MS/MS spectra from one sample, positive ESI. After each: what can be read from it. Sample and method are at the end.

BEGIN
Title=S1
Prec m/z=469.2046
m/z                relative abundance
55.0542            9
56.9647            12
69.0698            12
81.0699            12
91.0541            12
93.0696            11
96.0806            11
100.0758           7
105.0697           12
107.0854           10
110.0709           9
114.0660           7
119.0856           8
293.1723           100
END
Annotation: Tentative composition C21H34NaO10+. Collision energy 60.
Peaks: 293.1723 = C15H26NaO4+; 119.0856 = C9H11+; 107.0854 = C8H11+; 105.0697 = C8H9+; 93.0696 = C7H9+; 91.0541 = C7H7+; 81.0699 = C6H9+; 69.0698 = C5H9+; 55.0542 = C4H7+

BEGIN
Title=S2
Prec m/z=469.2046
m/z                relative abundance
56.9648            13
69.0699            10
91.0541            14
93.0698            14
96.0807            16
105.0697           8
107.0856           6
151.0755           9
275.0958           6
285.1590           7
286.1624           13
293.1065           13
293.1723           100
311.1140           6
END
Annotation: Tentative composition C21H34NaO10+. Collision energy 60.
Peaks: 311.1140 = C15H19O7+; 293.1723 = C15H26NaO4+; 151.0755 = C9H11O2+; 107.0856 = C8H11+; 105.0697 = C8H9+; 93.0698 = C7H9+; 91.0541 = C7H7+; 69.0699 = C5H9+

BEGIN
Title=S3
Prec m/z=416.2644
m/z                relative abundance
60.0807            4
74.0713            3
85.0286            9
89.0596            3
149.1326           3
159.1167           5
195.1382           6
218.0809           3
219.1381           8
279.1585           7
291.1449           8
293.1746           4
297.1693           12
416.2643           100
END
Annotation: C21H38NO7+; most likely C21H37NO7 as [M+H]+. No structure assigned. Collision energy 25.
Peaks: 416.2643 = C21H38NO7+ precursor; 297.1693 = C16H25O5+; 291.1449 = C13H23O7+; 219.1381 = C14H19O2+; 218.0809 = C12H12NO3+; 195.1382 = C12H19O2+; 159.1167 = C12H15+; 149.1326 = C11H17+; 89.0596 = C4H9O2+; 85.0286 = C4H5O2+; 60.0807 = C3H10N+

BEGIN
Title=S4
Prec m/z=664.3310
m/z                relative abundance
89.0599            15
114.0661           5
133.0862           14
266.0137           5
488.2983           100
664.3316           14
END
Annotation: Precursor loses C6H8O6 to 488.2983. Fragments with one fitting formula: 133.0862 C6H13O3+, 114.0661 C4H8N3O+, 89.0599 C4H9O2+. Often a marker: 89.0599 (polyethylene glycol unit); isomers are possible. Collision energy 20.

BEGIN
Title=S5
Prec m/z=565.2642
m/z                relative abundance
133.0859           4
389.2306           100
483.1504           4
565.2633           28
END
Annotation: Tentative composition C27H42NaO11+. A better scan would help confirm this. Collision energy 20.
Peaks: 565.2633 = C27H42NaO11+ precursor; 389.2306 = C21H34NaO5+; 133.0859 = C6H13O3+

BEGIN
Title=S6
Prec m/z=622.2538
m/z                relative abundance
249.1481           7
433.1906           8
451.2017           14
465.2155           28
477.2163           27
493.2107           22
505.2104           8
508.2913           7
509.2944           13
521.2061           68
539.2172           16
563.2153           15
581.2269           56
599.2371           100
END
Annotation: Precursor loses C5H7NO3 to 493.2107. Collision energy 20.

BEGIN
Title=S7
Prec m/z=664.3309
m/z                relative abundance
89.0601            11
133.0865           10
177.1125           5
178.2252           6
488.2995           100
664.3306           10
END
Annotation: Precursor loses C6H8O6 to 488.2995. Fragments with one fitting formula: 133.0865 C6H13O3+, 89.0601 C4H9O2+. Collision energy 20.

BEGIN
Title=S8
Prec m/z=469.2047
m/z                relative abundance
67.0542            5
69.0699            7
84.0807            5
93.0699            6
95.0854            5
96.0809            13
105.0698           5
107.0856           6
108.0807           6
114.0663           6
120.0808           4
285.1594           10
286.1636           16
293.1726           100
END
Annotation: Tentative composition C21H34NaO10+. Collision energy 60.
Peaks: 293.1726 = C15H26NaO4+; 107.0856 = C8H11+; 105.0698 = C8H9+; 95.0854 = C7H11+; 93.0699 = C7H9+; 69.0699 = C5H9+; 67.0542 = C5H7+

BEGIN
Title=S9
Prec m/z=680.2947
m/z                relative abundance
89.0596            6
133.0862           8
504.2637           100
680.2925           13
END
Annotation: Precursor loses C6H8O6 to 504.2637. Fragments with one fitting formula: 133.0862 C6H13O3+, 89.0596 C4H9O2+. Collision energy 20.

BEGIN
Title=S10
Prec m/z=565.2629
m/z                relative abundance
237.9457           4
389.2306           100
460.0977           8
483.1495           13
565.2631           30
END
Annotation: Tentative composition C27H42NaO11+. A better scan would help confirm this. Collision energy 20.
Peaks: 565.2631 = C27H42NaO11+ precursor; 389.2306 = C21H34NaO5+

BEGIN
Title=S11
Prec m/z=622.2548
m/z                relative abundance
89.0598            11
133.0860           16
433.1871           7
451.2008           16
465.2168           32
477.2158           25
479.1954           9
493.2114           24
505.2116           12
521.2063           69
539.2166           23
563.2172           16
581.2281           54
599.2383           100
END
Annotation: Precursor loses C5H7NO3 to 493.2114. Fragments with one fitting formula: 133.0860 C6H13O3+, 89.0598 C4H9O2+. Often a marker: 133.0860 (polyethylene glycol unit); isomers are possible. Collision energy 20.

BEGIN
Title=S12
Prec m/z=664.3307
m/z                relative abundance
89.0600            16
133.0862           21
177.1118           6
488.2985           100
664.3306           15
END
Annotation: Precursor loses C6H8O6 to 488.2985. Fragments with one fitting formula: 133.0862 C6H13O3+, 89.0600 C4H9O2+. Often a marker: 133.0862 (polyethylene glycol unit), 89.0600 (polyethylene glycol unit); isomers are possible. Collision energy 20.

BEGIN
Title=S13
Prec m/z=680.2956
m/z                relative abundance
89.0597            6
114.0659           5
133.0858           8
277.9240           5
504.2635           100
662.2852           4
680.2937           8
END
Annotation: Precursor loses C6H8O6 to 504.2635. Fragments with one fitting formula: 133.0858 C6H13O3+, 89.0597 C4H9O2+. Collision energy 20.

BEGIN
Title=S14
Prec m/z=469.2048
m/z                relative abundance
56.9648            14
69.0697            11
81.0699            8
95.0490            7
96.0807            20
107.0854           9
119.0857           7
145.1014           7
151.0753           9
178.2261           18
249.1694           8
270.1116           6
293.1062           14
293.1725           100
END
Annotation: Tentative composition C21H34NaO10+. Collision energy 60.
Peaks: 293.1725 = C15H26NaO4+; 249.1694 = C12H25O5+; 151.0753 = C9H11O2+; 145.1014 = C11H13+; 119.0857 = C9H11+; 107.0854 = C8H11+; 95.0490 = C6H7O+; 81.0699 = C6H9+; 69.0697 = C5H9+

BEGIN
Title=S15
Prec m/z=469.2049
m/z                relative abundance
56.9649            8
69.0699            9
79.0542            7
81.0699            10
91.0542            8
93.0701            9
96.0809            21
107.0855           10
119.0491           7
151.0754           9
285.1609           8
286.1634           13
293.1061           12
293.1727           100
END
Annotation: Tentative composition C21H34NaO10+. Collision energy 60.
Peaks: 293.1727 = C15H26NaO4+; 151.0754 = C9H11O2+; 119.0491 = C8H7O+; 107.0855 = C8H11+; 93.0701 = C7H9+; 91.0542 = C7H7+; 81.0699 = C6H9+; 79.0542 = C6H7+; 69.0699 = C5H9+

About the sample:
Source given for the study: Homo sapiens
Project: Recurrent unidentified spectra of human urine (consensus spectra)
